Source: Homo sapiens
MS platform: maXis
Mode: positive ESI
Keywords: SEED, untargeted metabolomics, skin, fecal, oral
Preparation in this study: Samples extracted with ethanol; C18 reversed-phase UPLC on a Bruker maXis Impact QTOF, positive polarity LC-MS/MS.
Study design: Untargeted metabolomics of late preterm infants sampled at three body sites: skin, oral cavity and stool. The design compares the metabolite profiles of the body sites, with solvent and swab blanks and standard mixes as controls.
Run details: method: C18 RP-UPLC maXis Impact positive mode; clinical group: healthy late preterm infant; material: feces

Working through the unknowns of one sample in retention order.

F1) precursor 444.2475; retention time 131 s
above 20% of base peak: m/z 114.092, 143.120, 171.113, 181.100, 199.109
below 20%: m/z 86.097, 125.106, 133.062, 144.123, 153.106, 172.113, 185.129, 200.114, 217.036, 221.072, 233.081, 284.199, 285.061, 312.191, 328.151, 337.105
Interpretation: Likely formula C19H33N5O7 ([M+H]+, ion C19H34N5O7+).

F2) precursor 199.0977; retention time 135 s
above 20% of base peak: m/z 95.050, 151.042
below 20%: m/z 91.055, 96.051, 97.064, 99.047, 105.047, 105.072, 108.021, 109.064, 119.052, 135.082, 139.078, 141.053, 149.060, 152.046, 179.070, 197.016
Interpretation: Likely formula C10H14O4 ([M+H]+, ion C10H15O4+). Much of the strong signal is not assigned to this ion.

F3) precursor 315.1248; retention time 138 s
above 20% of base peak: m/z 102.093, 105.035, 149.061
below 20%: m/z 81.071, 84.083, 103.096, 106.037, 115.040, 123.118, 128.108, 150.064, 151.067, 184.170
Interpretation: Tentatively Diethylene glycol dibenzoate, O=C(OCCOCCOC(=O)c1ccccc1)c1ccccc1 (C18H18O5, [M+H]+).
Candidates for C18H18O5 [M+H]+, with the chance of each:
  0.54 Diethylene glycol dibenzoate, O=C(OCCOCCOC(=O)c1ccccc1)c1ccccc1
  0.46 not listed

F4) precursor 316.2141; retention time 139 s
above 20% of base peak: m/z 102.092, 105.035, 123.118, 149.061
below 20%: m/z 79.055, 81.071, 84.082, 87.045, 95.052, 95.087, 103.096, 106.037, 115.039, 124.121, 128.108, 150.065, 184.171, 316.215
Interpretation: Likely formula C16H29NO5 ([M+H]+, ion C16H30NO5+). Likely class: Fatty Acyls.
Candidates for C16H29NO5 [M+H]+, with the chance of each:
  0.21 COC(=O)CCC(=O)OCCN1C(C)(C)CC(O)CC1(C)C
  0.06 COC(=O)CCC(=O)OC1CC(C)(C)N(CCO)C(C)(C)C1 (in silico)
  0.73 not listed

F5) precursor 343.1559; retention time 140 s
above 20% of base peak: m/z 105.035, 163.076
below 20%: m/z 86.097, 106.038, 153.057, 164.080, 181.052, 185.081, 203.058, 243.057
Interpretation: Tentatively Di(propylene glycol) dibenzoate, CC(COCC(C)OC(=O)c1ccccc1)OC(=O)c1ccccc1 (C20H22O5, [M+H]+). Likely class: Benzene and substituted derivatives.
Candidates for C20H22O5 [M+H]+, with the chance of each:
  0.60 Di(propylene glycol) dibenzoate, CC(COCC(C)OC(=O)c1ccccc1)OC(=O)c1ccccc1
  0.11 2-(2-benzoyloxypropoxy)propyl benzoate, CC(COC(=O)c1ccccc1)OCC(C)OC(=O)c1ccccc1
  0.10 3-(3-benzoyloxypropoxy)propyl benzoate, O=C(OCCCOCCCOC(=O)c1ccccc1)c1ccccc1
  0.09 2-(1-benzoyloxypropan-2-yloxy)propyl benzoate, CC(COC(=O)c1ccccc1)OC(C)COC(=O)c1ccccc1
  0.10 not listed

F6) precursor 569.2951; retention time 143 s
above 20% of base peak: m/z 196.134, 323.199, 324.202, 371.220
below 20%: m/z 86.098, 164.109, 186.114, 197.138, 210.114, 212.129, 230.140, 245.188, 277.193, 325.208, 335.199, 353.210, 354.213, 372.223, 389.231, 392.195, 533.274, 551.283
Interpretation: Ranked ion formulas (unconfirmed): C24H45N2O13+ 0.11. Mass differences fit C6H12O6 to 389.231, C12H20O10 to 245.188. Low-mass fragments fit 86.098 C5H12N+.

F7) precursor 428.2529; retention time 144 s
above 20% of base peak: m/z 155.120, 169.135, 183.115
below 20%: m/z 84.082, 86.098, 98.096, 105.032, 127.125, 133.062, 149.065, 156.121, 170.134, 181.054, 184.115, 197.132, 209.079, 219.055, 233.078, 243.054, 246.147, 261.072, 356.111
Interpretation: Likely formula C19H33N5O6 ([M+H]+, ion C19H34N5O6+). Likely class: Carboxylic acids and derivatives.

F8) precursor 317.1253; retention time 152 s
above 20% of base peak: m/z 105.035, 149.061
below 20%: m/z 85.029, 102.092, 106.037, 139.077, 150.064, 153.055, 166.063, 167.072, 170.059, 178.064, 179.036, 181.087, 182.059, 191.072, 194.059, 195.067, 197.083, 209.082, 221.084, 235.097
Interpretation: Likely formula C14H20O8 ([M+H]+, ion C14H21O8+). This scan alone may not settle the call.

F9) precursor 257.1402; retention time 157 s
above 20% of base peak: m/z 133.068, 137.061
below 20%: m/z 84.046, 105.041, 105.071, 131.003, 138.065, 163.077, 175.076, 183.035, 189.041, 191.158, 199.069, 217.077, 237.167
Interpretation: Likely formula C13H20O5 ([M+H]+, ion C13H21O5+). This scan alone may not settle the call.
Candidates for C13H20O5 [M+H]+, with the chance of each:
  0.40 2-[4-(3-Hydroxypropyl)-2-methoxyphenoxy]-1,3-propanediol, COc1cc(CCCO)ccc1OC(CO)CO
  0.60 not listed

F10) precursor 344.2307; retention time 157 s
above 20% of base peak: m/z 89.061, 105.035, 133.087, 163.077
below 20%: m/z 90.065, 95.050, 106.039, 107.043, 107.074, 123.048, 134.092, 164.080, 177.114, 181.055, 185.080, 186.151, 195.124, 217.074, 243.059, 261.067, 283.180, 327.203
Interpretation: [M+NH4]+ of C14H30O8, probably heptaethylene glycol, OCCOCCOCCOCCOCCOCCOCCO. Likely class: Organooxygen compounds.
Candidates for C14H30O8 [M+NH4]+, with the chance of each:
  0.88 heptaethylene glycol, OCCOCCOCCOCCOCCOCCOCCO
  0.12 not listed

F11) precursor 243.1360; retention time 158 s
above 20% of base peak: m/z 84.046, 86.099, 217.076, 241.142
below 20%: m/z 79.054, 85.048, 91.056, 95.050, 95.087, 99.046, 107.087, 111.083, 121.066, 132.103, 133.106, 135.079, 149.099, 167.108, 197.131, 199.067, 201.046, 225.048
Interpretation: Likely formula C11H18N2O4 ([M+H]+, ion C11H19N2O4+). Likely class: Carboxylic acids and derivatives. This scan alone may not settle the call.
Candidates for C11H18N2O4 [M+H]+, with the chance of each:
  0.21 Pyroglutamylleucine, CC(C)CC(NC(=O)C1CCC(=O)N1)C(=O)O
  0.79 not listed

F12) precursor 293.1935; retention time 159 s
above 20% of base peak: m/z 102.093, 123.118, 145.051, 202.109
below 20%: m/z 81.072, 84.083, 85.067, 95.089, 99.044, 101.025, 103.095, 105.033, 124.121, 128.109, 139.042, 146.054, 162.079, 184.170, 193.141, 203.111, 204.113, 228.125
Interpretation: Low-mass fragments fit 123.118 C9H15+, 84.083 C5H10N+, 81.072 C6H9+.

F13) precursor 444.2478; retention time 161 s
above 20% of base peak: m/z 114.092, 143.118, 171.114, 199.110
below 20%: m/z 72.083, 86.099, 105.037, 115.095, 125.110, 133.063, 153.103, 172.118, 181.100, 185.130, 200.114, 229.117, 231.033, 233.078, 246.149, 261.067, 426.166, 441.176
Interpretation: Likely formula C19H33N5O7 ([M+H]+, ion C19H34N5O7+).

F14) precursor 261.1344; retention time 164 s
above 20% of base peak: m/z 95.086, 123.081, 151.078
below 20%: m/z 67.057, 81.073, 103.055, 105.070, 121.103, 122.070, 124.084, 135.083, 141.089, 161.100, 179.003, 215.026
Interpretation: Tentative composition C12H21O6+.

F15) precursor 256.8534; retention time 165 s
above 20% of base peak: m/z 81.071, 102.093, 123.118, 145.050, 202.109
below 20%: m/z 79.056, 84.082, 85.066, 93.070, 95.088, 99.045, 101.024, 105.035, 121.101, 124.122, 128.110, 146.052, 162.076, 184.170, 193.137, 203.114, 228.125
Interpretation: Unknown.

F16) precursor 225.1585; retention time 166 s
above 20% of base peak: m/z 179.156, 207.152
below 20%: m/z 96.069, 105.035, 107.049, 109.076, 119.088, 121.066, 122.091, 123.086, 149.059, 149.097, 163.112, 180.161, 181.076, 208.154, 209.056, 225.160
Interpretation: Likely formula C12H20N2O2 ([M+H]+, ion C12H21N2O2+).

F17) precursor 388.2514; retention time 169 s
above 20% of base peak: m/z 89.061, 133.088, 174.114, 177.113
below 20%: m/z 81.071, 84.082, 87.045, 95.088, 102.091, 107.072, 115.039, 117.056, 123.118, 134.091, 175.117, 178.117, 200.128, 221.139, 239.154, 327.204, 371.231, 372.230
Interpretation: Composition C16H38NO9+; not identified further. Likely class: Organooxygen compounds. This scan alone may not settle the call.

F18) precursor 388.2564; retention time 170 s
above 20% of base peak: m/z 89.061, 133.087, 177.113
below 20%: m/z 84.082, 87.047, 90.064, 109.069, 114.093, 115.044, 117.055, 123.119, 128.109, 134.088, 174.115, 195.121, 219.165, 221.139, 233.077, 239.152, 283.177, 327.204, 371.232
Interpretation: [M+NH4]+ of C16H34O9, probably Octaethylene glycol, OCCOCCOCCOCCOCCOCCOCCOCCO. Likely class: Organooxygen compounds.
Candidates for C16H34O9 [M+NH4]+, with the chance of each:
  0.87 Octaethylene glycol, OCCOCCOCCOCCOCCOCCOCCOCCO
  0.13 not listed

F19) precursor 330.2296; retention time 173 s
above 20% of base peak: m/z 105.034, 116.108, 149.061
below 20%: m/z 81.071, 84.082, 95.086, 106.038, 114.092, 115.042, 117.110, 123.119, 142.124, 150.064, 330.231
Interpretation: Tentative composition C17H32NO5+. The call may need more than this one scan.

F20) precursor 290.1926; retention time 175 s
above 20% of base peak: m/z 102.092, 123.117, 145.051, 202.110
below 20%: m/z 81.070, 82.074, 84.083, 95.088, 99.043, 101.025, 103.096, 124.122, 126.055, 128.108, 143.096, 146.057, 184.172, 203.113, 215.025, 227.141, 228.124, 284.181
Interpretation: Low-mass fragments fit 84.083 C5H10N+, 81.070 C6H9+.

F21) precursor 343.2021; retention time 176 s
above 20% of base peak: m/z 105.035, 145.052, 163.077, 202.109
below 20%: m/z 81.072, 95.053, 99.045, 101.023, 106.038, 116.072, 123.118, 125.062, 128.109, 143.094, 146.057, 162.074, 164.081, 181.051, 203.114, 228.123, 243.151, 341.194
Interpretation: Low-mass fragments fit 123.118 C9H15+, 81.072 C6H9+.

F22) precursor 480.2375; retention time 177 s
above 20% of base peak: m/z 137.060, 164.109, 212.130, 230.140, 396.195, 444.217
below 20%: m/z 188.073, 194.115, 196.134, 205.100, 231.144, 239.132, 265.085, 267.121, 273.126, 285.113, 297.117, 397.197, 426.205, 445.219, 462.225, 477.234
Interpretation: Likely formula C23H33N3O8 ([M+H]+, ion C23H34N3O8+). Likely class: Carboxylic acids and derivatives. This scan alone may not settle the call.
Candidates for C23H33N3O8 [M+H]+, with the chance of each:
  0.12 CC(C)CC(NCC(=O)C(O)C(O)C(O)CO)C(=O)NC(Cc1c[nH]c2ccccc12)C(=O)O (in silico)
  0.04 CCC(C)C(NCC(=O)C(O)C(O)C(O)CO)C(=O)NC(Cc1c[nH]c2ccccc12)C(=O)O (in silico)
  0.84 not listed
